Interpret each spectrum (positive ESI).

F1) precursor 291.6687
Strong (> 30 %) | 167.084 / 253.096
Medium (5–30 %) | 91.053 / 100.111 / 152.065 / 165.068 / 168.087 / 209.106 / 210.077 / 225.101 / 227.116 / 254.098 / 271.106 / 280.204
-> Small ions: 91.053 C7H7+. Observed at 5.2 min.

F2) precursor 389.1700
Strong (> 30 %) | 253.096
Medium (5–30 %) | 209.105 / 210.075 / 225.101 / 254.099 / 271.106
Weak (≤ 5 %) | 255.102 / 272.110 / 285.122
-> Peaks explained: 271.106 C15H15N2O3+, 225.101 C14H13N2O+. Likely formula C20H24N2O6 ([M+H]+, ion C20H25N2O6+). Observed at 4.2 min.

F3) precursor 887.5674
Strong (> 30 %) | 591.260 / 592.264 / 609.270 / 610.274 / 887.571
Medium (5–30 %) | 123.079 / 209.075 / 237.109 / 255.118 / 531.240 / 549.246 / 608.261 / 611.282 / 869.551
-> Precursor loses H2O to 869.551. Observed at 11.2 min.

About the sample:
Study organism: Homo sapiens
MS platform: maXis
Extract: ethanol
Method: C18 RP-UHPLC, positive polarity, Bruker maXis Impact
Project: CIAO C18-LC-MS/MS Positive Polarity
Repository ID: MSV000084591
